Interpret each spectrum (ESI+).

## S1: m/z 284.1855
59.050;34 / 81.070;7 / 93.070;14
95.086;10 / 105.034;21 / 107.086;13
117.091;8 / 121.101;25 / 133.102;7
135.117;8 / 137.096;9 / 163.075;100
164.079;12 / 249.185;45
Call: C15H26NO4+; most likely C15H22O4 as [M+NH4]+. No structure assigned. Much of the strong signal is not assigned to this ion. tR 3.9 min.

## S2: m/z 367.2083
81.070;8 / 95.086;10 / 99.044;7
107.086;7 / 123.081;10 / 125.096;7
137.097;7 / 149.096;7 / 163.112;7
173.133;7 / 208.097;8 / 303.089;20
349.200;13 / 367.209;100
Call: Fragments with one fitting formula: 173.133 C13H17+, 163.112 C11H15O+, 149.096 C10H13O+, 137.097 C9H13O+, 125.096 C8H13O+, 123.081 C8H11O+, 107.086 C8H11+, 99.044 C5H7O2+, 95.086 C7H11+, 81.070 C6H9+. tR 3.9 min.

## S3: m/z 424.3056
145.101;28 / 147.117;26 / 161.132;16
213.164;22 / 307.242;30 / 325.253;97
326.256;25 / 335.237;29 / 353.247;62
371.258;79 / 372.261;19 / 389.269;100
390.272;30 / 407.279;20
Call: [M+NH4]+ of C24H38O5; probably 3-alpha-7-beta-12-keto, CC(CCC(=O)O)C1CCC2C3C(O)CC4CC(O)CCC4(C)C3CC(=O)C12C or a near isomer. Class: Steroids and steroid derivatives. (p = 0.82). tR 4.0 min.
Ranked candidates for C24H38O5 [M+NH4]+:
  3-alpha-7-beta-12-keto, CC(CCC(=O)O)C1CCC2C3C(O)CC4CC(O)CCC4(C)C3CC(=O)C12C, p=45%
  CC(CCC(=O)O)C1CCC2C3C(=O)C(O)C4CC(O)CCC4(C)C3CCC12C, p=5%
  3alpha,12beta-Dihydroxy-11-oxo-5beta-cholan-24-oic Acid, CC(CCC(=O)O)C1CCC2C3CCC4CC(O)CCC4(C)C3C(=O)C(O)C12C, p=4%
  CC(CCC(=O)O)C1CCC2C3OC(=O)CC4CC(O)CCC4(C)C3CCC12C, p=3%
  CC(CCC(=O)O)C1CC(=O)C2C3CCC4CC(O)CCC4(C)C3CC(O)C12C, p=3%
  other, p=40%
Annotated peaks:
  407.279 = C24H39O5+ (loss of NH3)
  389.269 = C24H37O4+ (loss of H2O + NH3)
  371.258 = C24H35O3+ (loss of 2 H2O + NH3)
  353.247 = C24H33O2+ (loss of H9NO3)
  335.237 = C24H31O+ (loss of H11NO4)
  325.253 = C23H33O+ (loss of CH9NO4)
  307.242 = C23H31+
  213.164 = C16H21+
  161.132 = C12H17+
  147.117 = C11H15+
  145.101 = C11H13+

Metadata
Organism or sample type: Homo sapiens
Mass spectrometer: Q Exactive
Study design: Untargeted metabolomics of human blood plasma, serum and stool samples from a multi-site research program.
Dataset: U19 BEAM-Wake Forest Metabolomic Samples
